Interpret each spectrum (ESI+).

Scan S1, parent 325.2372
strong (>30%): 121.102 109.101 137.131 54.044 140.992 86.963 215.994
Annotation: Tentative composition C19H33O4+. A better scan would help confirm this. Some main peaks are unassigned, so the spectrum may be mixed. The spectrum may be mixed. RT = 76 s Collision energy 30.

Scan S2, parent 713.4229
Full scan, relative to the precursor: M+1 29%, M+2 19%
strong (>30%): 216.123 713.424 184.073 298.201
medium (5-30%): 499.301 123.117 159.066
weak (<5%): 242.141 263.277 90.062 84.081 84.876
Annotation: Fragments with one fitting formula: 159.066 C8H7N4+, 123.117 C9H15+. RT = 78 s Collision energy 30.

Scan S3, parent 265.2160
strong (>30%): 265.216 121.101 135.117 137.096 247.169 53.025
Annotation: Tentative composition C17H29O2+. The spectrum may be mixed. RT = 77 s Collision energy 30.
Possible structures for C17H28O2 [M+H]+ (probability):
- C=CC1(C)CCC(COC(=O)C(C)C)CC1C(=C)C, p=0.09
- CC(=O)OCCCC1(C)CC(C)(C)C2=C1C(C)CC2, p=0.03
- none of these, p=0.88
Fragment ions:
- 121.101 = C9H13+
- 135.117 = C10H15+
- 137.096 = C9H13O+
- 265.216 = C17H29O2+ precursor

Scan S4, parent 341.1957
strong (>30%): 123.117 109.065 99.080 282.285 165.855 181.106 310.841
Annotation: Tentative composition C18H29O6+. A better scan would help confirm this. The spectrum may be mixed. RT = 78 s Collision energy 30.

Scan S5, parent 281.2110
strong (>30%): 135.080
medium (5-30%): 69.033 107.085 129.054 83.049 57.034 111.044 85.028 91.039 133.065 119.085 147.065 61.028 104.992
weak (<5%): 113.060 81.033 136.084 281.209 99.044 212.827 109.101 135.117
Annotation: Tentative composition C17H29O3+. The spectrum may be mixed. RT = 76 s Collision energy 30.
Fragment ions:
- 57.034 = C3H5O+
- 61.028 = C2H5O2+
- 69.033 = C4H5O+
- 83.049 = C5H7O+
- 85.028 = C4H5O2+
- 91.039 = C3H7O3+
- 107.085 = C8H11+
- 111.044 = C6H7O2+
- 119.085 = C9H11+
- 129.054 = C6H9O3+
- 133.065 = C9H9O+
- 135.080 = C9H11O+
- 281.209 = C17H29O3+ precursor

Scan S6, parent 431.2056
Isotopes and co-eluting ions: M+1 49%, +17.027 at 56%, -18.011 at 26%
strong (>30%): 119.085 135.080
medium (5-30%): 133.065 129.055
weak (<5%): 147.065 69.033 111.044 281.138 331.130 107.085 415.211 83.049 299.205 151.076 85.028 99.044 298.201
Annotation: Tentative composition C24H31O7+. RT = 78 s Collision energy 30.
Fragment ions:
- 69.033 = C4H5O+
- 119.085 = C9H11+
- 129.055 = C6H9O3+
- 133.065 = C9H9O+
- 135.080 = C9H11O+
- 147.065 = C6H11O4+

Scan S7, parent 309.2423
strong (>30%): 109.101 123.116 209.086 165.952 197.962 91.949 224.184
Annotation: Ion formula C19H33O3+; adduct and structure open. A better scan would help confirm this. RT = 76 s Collision energy 30.

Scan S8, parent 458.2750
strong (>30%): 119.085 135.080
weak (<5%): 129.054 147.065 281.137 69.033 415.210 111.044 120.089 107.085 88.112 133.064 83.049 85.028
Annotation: Tentative formulas, best first: C23H40NO8+, score 0.89. Assuming C23H40NO8+: fragments: 135.080 C9H11O+, 129.054 C6H9O3+, 119.085 C9H11+. The spectrum may be mixed. RT = 76 s Collision energy 30.

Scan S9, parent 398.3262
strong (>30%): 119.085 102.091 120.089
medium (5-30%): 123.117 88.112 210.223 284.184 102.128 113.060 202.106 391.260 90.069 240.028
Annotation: Tentative composition C23H44NO4+. A better scan would help confirm this. The spectrum may be mixed. RT = 77 s Collision energy 30.
Fragment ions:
- 88.112 = C5H14N+
- 102.091 = C5H12NO+
- 102.128 = C6H16N+
- 113.060 = C6H9O2+
- 119.085 = C9H11+
- 123.117 = C9H15+
- 202.106 = C9H16NO4+

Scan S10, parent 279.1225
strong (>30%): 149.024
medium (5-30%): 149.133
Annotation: Ion formula C15H19O5+; adduct and structure open. A better scan would help confirm this. The spectrum may be mixed. RT = 76 s Collision energy 30.
Fragment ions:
- 149.024 = C8H5O3+
- 149.133 = C11H17+

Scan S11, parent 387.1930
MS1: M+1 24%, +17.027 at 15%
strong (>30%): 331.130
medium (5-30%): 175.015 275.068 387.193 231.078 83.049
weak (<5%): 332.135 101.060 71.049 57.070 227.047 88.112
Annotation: Mass differences fit C4H8 to 331.130. Tentative formulas, best first: C19H32O6P+, score 0.82; C24H28NaO3+, score 0.13. Assuming C19H32O6P+: peaks explained: 331.130 C15H24O6P+, 275.068 C11H16O6P+, 231.078 C10H16O4P+, 175.015 C6H8O4P+, 83.049 C5H7O+. RT = 76 s Collision energy 30.

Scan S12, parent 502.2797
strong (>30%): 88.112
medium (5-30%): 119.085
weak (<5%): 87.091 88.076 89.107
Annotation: Fragments with one fitting formula: 119.085 C9H11+, 88.112 C5H14N+. The spectrum may be mixed. RT = 78 s Collision energy 30.

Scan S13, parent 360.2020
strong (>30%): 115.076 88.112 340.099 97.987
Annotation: Tentative composition C17H30NO7+. A better scan would help confirm this. The spectrum may be mixed. RT = 77 s Collision energy 30.
Fragment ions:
- 88.112 = C5H14N+
- 97.987 = C3NO3+
- 115.076 = C6H11O2+

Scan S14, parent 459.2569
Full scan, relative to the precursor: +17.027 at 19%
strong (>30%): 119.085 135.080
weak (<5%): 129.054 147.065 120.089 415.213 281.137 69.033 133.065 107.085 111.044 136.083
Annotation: Fragments with one fitting formula: 135.080 C9H11O+, 119.085 C9H11+. RT = 77 s Collision energy 30.

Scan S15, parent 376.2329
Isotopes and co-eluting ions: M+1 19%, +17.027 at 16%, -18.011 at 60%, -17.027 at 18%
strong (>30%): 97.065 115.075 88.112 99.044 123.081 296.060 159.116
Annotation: Tentative composition C18H34NO7+. RT = 78 s Collision energy 30.
Fragment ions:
- 88.112 = C5H14N+
- 97.065 = C6H9O+
- 99.044 = C5H7O2+
- 115.075 = C6H11O2+
- 123.081 = C8H11O+
- 159.116 = C12H15+

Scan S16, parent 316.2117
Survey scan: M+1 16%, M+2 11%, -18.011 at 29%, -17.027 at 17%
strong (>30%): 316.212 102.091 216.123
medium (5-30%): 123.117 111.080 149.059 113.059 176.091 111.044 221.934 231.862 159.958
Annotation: Tentatively COC(=O)CCC(=O)OCCN1C(C)(C)CC(O)CC1(C)C (C16H29NO5, [M+H]+). RT = 77 s Collision energy 30.
Possible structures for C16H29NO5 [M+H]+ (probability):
- COC(=O)CCC(=O)OCCN1C(C)(C)CC(O)CC1(C)C, p=0.63
- none of these, p=0.37
Fragment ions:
- 102.091 = C5H12NO+
- 111.044 = C6H7O2+
- 111.080 = C7H11O+
- 113.059 = C6H9O2+
- 123.117 = C9H15+
- 149.059 = C9H9O2+
- 176.091 = C7H14NO4+
- 216.123 = C10H18NO4+
- 316.212 = C16H30NO5+ precursor

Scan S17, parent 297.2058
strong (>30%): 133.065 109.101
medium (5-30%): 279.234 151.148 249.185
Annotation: Tentative composition C17H29O4+. A better scan would help confirm this. The spectrum may be mixed. RT = 76 s Collision energy 30.
Possible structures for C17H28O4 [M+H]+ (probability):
- 10-Deoxymethynolide, CCC1OC(=O)C(C)C(O)C(C)CC(C)C(=O)C=CC1C, p=0.11
- none of these, p=0.89
Fragment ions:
- 109.101 = C8H13+
- 133.065 = C9H9O+
- 151.148 = C11H19+
- 249.185 = C16H25O2+ (CH4O2 lost)

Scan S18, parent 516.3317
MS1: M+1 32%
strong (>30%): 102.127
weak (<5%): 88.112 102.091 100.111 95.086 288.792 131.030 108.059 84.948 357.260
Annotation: Fragments with one fitting formula: 102.127 C6H16N+. Tentative formulas, best first: C30H46NO6+, score 0.71. RT = 77 s Collision energy 30.

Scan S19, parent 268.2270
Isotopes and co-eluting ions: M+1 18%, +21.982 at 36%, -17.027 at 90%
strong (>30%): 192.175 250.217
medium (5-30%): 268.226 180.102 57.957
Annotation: Ion formula C16H30NO2+; adduct and structure open. A better scan would help confirm this. RT = 78 s Collision energy 30.

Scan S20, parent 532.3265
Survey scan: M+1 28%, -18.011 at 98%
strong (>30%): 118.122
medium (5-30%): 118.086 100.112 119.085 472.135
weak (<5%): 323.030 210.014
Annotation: Tentative formulas, best first: C30H46NO7+, score 0.84. Assuming C30H46NO7+: peaks explained: 119.085 C9H11+, 118.122 C6H16NO+, 118.086 C5H12NO2+, 100.112 C6H14N+. RT = 76 s Collision energy 30.

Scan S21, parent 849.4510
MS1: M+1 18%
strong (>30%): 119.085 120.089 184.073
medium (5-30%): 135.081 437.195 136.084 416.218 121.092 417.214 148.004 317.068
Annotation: Fragments with one fitting formula: 135.081 C9H11O+, 119.085 C9H11+. RT = 76 s Collision energy 30.

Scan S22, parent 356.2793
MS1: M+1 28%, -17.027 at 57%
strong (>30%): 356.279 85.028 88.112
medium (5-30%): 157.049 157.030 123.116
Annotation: Ion formula C20H38NO4+; adduct and structure open. RT = 76 s Collision energy 30.
Fragment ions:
- 85.028 = C4H5O2+
- 88.112 = C5H14N+
- 123.116 = C9H15+
- 157.049 = C7H9O4+
- 356.279 = C20H38NO4+ precursor

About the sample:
Species: Caenorhabditis elegans
Acquired on: Thermo Orbitrap ID-X Tribrid
Genotype: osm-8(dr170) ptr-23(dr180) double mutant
Method: positive mode lipidomics, C18
Medium: NGM plates with OP50, 51 mM NaCl
Time: day 1 adult
Material: whole worms (day 1 adults)
This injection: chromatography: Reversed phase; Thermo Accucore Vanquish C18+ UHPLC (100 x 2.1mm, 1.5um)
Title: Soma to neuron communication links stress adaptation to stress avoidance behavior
